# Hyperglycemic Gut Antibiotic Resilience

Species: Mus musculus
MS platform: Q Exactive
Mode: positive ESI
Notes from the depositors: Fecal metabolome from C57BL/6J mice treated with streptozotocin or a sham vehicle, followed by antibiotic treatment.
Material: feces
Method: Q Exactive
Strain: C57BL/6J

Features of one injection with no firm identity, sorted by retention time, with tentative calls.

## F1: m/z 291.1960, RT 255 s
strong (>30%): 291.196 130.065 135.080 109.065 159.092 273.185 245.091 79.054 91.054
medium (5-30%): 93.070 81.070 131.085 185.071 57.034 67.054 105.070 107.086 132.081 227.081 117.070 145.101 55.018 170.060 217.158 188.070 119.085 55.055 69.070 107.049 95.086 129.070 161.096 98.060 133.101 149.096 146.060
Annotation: Neutral losses: H2O to 273.185. Low-mass fragments fit 149.096 C10H13O+, 145.101 C11H13+, 135.080 C9H11O+, 133.101 C10H13+, 131.085 C10H11+, 129.070 C10H9+, 119.085 C9H11+, 117.070 C9H9+, 109.065 C7H9O+, 107.086 C8H11+, 107.049 C7H7O+, 105.070 C8H9+, 98.060 C5H8NO+, 95.086 C7H11+, 93.070 C7H9+, 91.054 C7H7+, 81.070 C6H9+, 79.054 C6H7+, 69.070 C5H9+, 67.054 C5H7+, 57.034 C3H5O+, 55.055 C4H7+, 55.018 C3H3O+. Often a marker: 91.054 (benzyl or tropylium); isomers are possible. Formula: undetermined. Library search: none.

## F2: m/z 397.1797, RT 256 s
strong (>30%): 234.149 [C14H20NO2+]
medium (5-30%): 192.138 [C12H18NO+] 148.076 [C9H10NO+] 216.138 [C14H18NO+] 176.107 [C11H14NO+] 59.049 [C3H7O+] 188.107 [C12H14NO+]
weak (<5%): 150.091 [C9H12NO+] 137.084 84.081 163.099 162.091 147.068 164.107 122.060 204.102
Annotation: Ion formula probably C19H29N2O5S+. Confidence 0.56.

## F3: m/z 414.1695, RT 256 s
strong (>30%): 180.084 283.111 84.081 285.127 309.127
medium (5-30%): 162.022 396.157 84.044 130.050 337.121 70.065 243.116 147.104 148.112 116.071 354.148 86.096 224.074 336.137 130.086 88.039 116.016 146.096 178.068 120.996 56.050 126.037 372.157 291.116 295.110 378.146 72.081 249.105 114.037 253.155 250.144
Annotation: Neutral losses: C2H4O2 to 354.148, C5H7NO3 to 285.127. Formula candidates: C18H28N3O6S+ (100% of fragment height). If right, neutral C18H27N3O6S, [M+H]+. Under C18H28N3O6S+: main product ions: 396.157 C18H26N3O5S+, 354.148 C16H24N3O4S+, 337.121 C16H21N2O4S+, 336.137 C16H22N3O3S+, 309.127 C15H21N2O3S+, 295.110 C14H19N2O3S+, 291.116 C15H19N2O2S+, 285.127 C13H21N2O3S+, 283.111 C13H19N2O3S+, 253.155 C13H21N2O3+, 250.144 C14H20NO3+, 243.116 C11H19N2O2S+, 224.074 C11H14NO2S+, 180.084 C10H14NS+, 178.068 C10H12NS+, 162.022 C5H8NO3S+, 148.112 C10H14N+, 146.096 C10H12N+, 130.086 C6H12NO2+, 130.050 C5H8NO3+, 126.037 C6H8NS+, 120.996 C3H5O3S+, 116.071 C5H10NO2+, 116.016 C4H6NOS+, 114.037 C5H8NS+, 88.039 C3H6NO2+, 86.096 C5H12N+, 84.081 C5H10N+, 84.044 C4H6NO+, 72.081 C4H10N+, 70.065 C4H8N+, 56.050 C3H6N+. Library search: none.

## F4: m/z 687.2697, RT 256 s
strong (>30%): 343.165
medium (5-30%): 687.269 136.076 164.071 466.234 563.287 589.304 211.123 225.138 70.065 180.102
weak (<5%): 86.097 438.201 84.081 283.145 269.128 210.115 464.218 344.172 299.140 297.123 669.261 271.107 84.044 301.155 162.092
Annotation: Low-mass fragments fit 136.076 C8H10NO+, 70.065 C4H8N+. Often a marker: 136.076 (tyrosine immonium); isomers are possible. Formula: undetermined. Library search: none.

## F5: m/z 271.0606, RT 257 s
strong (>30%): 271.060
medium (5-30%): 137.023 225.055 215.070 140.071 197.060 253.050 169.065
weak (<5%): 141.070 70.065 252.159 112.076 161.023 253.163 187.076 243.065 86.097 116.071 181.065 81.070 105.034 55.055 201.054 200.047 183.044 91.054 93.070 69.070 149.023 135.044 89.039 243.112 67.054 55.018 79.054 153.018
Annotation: Neutral losses: H2O to 253.050, CO to 243.065, CH2O2 to 225.055, C2H2O3 to 197.060. Low-mass fragments fit 141.070 C11H9+, 140.071 C7H10NO2+, 116.071 C5H10NO2+, 112.076 C6H10NO+, 91.054 C7H7+, 89.039 C7H5+, 86.097 C5H12N+, 70.065 C4H8N+, 69.070 C5H9+, 67.054 C5H7+, 55.055 C4H7+, 55.018 C3H3O+. Often a marker: 70.065 (proline immonium); isomers are possible. Formula: undetermined. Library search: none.

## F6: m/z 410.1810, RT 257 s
strong (>30%): 216.138 [C14H18NO+] 201.115 [C13H15NO+•]
medium (5-30%): 173.084 [C11H11NO+•] 186.091 [C12H12NO+] 234.148 [C14H20NO2+] 145.089 188.107 [C12H14NO+] 172.076 [C11H10NO+]
weak (<5%): 84.081 161.059 410.176 157.089 70.065 137.060 217.065 120.081 327.122
Annotation: The ion is C20H28NO8+. This scan alone may not settle the call. Confidence 0.93.

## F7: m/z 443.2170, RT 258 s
strong (>30%): 177.055 [C10H9O3+] 145.028 [C9H5O2+] 72.081 [C4H10N+] 107.049 [C7H7O+] 86.096 [C5H12N+] 397.208 267.170 [C14H23N2O3+] 206.118 [C12H16NO2+] 70.029 [C3H4NO+]
medium (5-30%): 117.034 [C8H5O+] 84.081 [C5H10N+] 70.065 [C4H8N+] 443.217 [precursor] 149.060 [C9H9O2+] 298.141 [C15H22O6+•] 116.071 [C5H10NO2+] 137.060 [C8H9O2+] 141.102 [C7H13N2O+] 207.120 250.144 [C14H20NO3+] 155.118 [C8H15N2O+] 183.113 [C9H15N2O2+] 69.070 [C5H9+] 284.124 280.129 89.039 [C7H5+] 169.098 [C8H13N2O2+] 205.133 [C12H17N2O+] 151.039 [C8H7O3+] 108.052 55.054 [C4H7+]
weak (<5%): 73.084 115.050 [C4H7N2O2+] 215.139 [C10H19N2O3+] 379.197 179.071
Annotation: Ion formula probably C24H31N2O6+. This scan alone may not settle the call. Confidence 0.85.

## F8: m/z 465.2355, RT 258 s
strong (>30%): 251.139 [C13H19N2O3+] 84.081 [C5H10N+]
medium (5-30%): 134.096 [C9H12N+] 146.096 [C10H12N+] 72.081 [C4H10N+] 385.212 220.133 [C13H18NO2+] 148.112 [C10H14N+] 94.065 [C6H8N+] 130.086 [C6H12NO2+] 149.060 [C9H9O2+] 126.091 [C7H12NO+] 205.133 [C12H17N2O+] 80.049 [C5H6N+] 233.128 [C13H17N2O2+] 121.065 [C8H9O+] 163.123 [C10H15N2+] 237.160 [C13H21N2O2+] 70.065 [C4H8N+] 120.081 [C8H10N+] 360.192 [C19H26N3O4+] 164.107 [C10H14NO+] 86.097 [C5H12N+] 447.221
weak (<5%): 294.144 [C14H20N3O4+] 151.039 419.229 189.103 107.049 82.065 377.218 192.102 209.129 277.118 67.054 189.139
Annotation: Ion formula probably C22H33N4O7+. This ion alone may not settle the call. Confidence 0.63.
